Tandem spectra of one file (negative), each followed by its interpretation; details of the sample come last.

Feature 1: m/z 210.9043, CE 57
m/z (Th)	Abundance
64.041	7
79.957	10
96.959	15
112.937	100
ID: Likely inorganic or metal-containing ion. Elutes at 3.1 min.

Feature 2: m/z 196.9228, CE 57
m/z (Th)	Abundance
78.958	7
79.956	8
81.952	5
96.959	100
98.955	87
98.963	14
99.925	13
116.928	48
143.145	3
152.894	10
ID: Likely inorganic or metal-containing ion. Elutes at 3.1 min.

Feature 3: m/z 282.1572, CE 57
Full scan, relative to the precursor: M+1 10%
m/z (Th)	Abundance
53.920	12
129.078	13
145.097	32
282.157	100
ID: C12H20N5O3-; most likely C12H21N5O3 as [M-H]-. No structure assigned. Likely class: Carboxylic acids and derivatives. A better scan would help confirm this. Elutes at 3.1 min.
Assigned peaks: 129.078 C4H9N4O- | 145.097 C6H13N2O2- | 282.157 C12H20N5O3- precursor
Chance of each structure for C12H21N5O3 [M-H]-: Histidinyl-Lysine, NCCCCC(NC(=O)C(N)Cc1c[nH]cn1)C(=O)O (10%) | lysylhistidine, NCCCCC(N)C(=O)NC(Cc1cnc[nH]1)C(=O)O (5%) | NC(CCCCNC(=O)C(N)Cc1cnc[nH]1)C(=O)O (in silico) (3%) | other (82%)

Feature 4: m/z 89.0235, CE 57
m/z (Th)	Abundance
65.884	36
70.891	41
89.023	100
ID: Tentative composition C3H5O3-. This ion alone may not settle the call. Elutes at 3.1 min.

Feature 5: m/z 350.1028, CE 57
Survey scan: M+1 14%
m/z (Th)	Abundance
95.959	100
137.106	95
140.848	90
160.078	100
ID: Tentative composition C20H16NO5-. A better scan would help confirm this. Much of the strong signal is not assigned to this ion. Elutes at 3.1 min.

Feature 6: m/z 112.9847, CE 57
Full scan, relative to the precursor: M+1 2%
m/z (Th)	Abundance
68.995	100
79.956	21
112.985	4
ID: Likely Trifluoroacetic acid, O=C(O)C(F)(F)F (C2HF3O2, [M-H]-). Likely class: Carboxylic acids and derivatives. Elutes at 3.1 min.
Assigned peaks: 68.995 CF3- loss of CO2 | 112.985 C2F3O2- precursor
Chance of each structure for C2HF3O2 [M-H]-: Trifluoroacetic acid, O=C(O)C(F)(F)F (80%) | other (20%)

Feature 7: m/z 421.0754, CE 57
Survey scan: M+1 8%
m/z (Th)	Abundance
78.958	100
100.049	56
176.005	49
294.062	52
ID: Composition C12H22O14P-; not identified further. A better scan would help confirm this. Elutes at 3.1 min.

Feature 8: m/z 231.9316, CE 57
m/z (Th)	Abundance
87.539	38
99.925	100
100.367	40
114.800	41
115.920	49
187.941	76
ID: Likely inorganic or metal-containing ion. A better scan would help confirm this. Elutes at 3.1 min.

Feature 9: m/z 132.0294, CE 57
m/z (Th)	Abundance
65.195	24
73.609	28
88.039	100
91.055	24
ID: C4H6NO4-; most likely C4H7NO4 as [M-H]-. No structure assigned. A better scan would help confirm this. Elutes at 3.1 min.
Assigned peaks: 88.039 C3H6NO2- loss of CO2
Chance of each structure for C4H7NO4 [M-H]-: Aspartic acid, NC(CC(=O)O)C(=O)O (43%) | Iminodiacetic acid, O=C(O)CNCC(=O)O (9%) | other (48%)

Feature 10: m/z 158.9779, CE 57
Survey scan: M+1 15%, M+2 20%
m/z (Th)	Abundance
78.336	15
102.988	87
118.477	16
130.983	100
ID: Reads as magnesium adduct ion (MgC3H3O6-). A better scan would help confirm this. Elutes at 3.1 min.

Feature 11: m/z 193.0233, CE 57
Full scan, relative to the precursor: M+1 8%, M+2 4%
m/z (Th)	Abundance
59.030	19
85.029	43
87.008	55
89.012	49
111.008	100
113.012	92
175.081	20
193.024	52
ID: Tentative formulas, best first: C8H5N2O4- (82% of fragment height). Elutes at 3.1 min.

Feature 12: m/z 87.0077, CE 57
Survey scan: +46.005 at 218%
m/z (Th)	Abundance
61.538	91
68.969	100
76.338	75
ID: Composition C3H3O3-; not identified further. This ion alone may not settle the call. Much of the strong signal is not assigned to this ion. Elutes at 3.1 min.

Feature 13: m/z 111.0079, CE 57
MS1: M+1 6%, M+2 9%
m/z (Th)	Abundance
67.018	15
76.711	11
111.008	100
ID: C5H3O3-; most likely C5H4O3 as [M-H]-. No structure assigned. A better scan would help confirm this. Elutes at 3.1 min.
Assigned peaks: 67.018 C4H3O- loss of CO2 | 111.008 C5H3O3- precursor
Chance of each structure for C5H4O3 [M-H]-: 3-Furoic acid, O=C(O)c1ccoc1 (29%) | 2-Furoic acid, O=C(O)c1ccco1 (5%) | Itaconic anhydride, C=C1CC(=O)OC1=O (3%) | other (63%)

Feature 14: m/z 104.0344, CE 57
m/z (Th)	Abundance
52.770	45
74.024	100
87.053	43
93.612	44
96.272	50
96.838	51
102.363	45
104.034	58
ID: Composition C3H6NO3-; not identified further. A better scan would help confirm this. Much of the strong signal is not assigned to this ion. Elutes at 3.1 min.

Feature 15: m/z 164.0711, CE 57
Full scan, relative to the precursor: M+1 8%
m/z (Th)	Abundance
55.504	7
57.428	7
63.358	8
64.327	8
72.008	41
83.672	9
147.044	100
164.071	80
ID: [M-H]- of C9H11NO2: Phenylalanine, NC(Cc1ccccc1)C(=O)O. Likely class: Carboxylic acids and derivatives. Elutes at 3.1 min.
Assigned peaks: 72.008 C2H2NO2- loss of C7H8 | 147.044 C9H7O2- loss of NH3 | 164.071 C9H10NO2- precursor
Chance of each structure for C9H11NO2 [M-H]-: Phenylalanine, NC(Cc1ccccc1)C(=O)O (97%) | other (3%)

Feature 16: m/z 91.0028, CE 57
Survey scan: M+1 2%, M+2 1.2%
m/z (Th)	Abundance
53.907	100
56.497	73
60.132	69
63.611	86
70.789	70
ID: Tentative composition C2H3O4-. May be an in-source fragment. Much of the strong signal is not assigned to this ion. Elutes at 3.2 min.

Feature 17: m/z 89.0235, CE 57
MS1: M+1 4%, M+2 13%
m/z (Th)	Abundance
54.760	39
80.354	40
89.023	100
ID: Tentative composition C3H5O3-. May be an in-source fragment. Elutes at 3.2 min.

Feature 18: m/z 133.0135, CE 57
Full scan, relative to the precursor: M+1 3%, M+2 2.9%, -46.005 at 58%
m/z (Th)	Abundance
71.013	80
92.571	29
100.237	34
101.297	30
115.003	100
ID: Composition C4H5O5-; not identified further. Elutes at 3.2 min.
Assigned peaks: 71.013 C3H3O2- loss of CH2O3 | 115.003 C4H3O4- loss of H2O

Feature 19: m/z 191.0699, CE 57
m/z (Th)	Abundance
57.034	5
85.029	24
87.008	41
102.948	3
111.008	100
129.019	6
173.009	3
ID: Tentative formulas, best first: C11H11O3- (78% of fragment height). The first would be C11H12O3 as [M-H]-. Under C11H11O3-: fragments: 111.008 C5H3O3-, 87.008 C3H3O3-, 85.029 C4H5O2-, 57.034 C3H5O-. The spectrum may be mixed. Elutes at 3.2 min.

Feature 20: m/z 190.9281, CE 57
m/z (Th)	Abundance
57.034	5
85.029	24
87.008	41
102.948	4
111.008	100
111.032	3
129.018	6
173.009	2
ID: Likely inorganic or metal-containing ion. A better scan would help confirm this. The spectrum may be mixed. Elutes at 3.2 min.

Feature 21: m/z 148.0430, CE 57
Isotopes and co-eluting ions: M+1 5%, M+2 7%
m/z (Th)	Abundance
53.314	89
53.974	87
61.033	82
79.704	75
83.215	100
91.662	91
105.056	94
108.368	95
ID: Tentative composition C5H10NO2S-. Much of the strong signal is not assigned to this ion. Elutes at 3.2 min.

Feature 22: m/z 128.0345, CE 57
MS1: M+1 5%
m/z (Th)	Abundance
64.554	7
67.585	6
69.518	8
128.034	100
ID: Tentative composition C5H6NO3-. A better scan would help confirm this. Elutes at 3.2 min.

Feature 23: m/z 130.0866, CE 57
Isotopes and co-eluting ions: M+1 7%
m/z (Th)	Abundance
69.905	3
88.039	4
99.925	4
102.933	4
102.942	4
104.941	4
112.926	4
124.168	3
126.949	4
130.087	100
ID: Tentative composition C6H12NO2-. A better scan would help confirm this. Elutes at 3.2 min.

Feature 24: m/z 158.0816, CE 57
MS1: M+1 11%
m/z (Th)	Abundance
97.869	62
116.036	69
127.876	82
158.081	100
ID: Tentative composition C7H12NO3-. A better scan would help confirm this. Elutes at 3.2 min.

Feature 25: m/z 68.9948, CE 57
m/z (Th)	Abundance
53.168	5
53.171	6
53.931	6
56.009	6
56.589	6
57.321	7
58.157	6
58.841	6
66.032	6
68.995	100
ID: Likely inorganic or metal-containing ion. Elutes at 3.2 min.

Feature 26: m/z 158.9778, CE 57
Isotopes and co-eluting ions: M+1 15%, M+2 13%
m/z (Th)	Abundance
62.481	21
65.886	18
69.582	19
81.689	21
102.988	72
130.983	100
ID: Reads as magnesium adduct ion (MgC3H3O6-). A better scan would help confirm this. Elutes at 3.2 min.

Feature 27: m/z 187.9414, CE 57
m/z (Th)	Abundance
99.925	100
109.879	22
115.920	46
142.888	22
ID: Likely inorganic or metal-containing ion. Elutes at 3.2 min.

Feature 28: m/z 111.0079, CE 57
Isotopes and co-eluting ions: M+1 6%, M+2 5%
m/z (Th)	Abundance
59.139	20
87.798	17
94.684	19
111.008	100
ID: Tentative composition C5H3O3-. A better scan would help confirm this. Elutes at 3.2 min.

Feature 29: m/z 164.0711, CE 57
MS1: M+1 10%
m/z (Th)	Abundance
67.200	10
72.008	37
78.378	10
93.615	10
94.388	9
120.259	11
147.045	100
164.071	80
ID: [M-H]- of C9H11NO2: Phenylalanine, NC(Cc1ccccc1)C(=O)O. Likely class: Carboxylic acids and derivatives. Elutes at 3.2 min.
Assigned peaks: 72.008 C2H2NO2- loss of C7H8 | 147.045 C9H7O2- loss of NH3 | 164.071 C9H10NO2- precursor
Chance of each structure for C9H11NO2 [M-H]-: Phenylalanine, NC(Cc1ccccc1)C(=O)O (97%) | other (3%)

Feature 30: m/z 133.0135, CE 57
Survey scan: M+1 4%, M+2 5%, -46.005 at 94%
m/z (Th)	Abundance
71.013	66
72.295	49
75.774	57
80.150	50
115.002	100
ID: Composition C4H5O5-; not identified further. Elutes at 3.2 min.
Assigned peaks: 71.013 C3H3O2- loss of CH2O3 | 115.002 C4H3O4- loss of H2O

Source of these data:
Mass spectrometer: Thermo Q Exactive HF hybrid Orbitrap
Study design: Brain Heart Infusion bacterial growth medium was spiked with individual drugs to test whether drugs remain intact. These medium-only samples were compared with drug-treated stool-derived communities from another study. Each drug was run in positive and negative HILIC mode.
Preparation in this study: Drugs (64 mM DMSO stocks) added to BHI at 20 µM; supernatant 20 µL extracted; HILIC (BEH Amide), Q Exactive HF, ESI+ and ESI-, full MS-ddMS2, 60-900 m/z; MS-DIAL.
Medium: Brain Heart Infusion
Run type: medium control
Material: bacterial growth medium
Dose: 20 µM
Treatment: Amisulpride
Title: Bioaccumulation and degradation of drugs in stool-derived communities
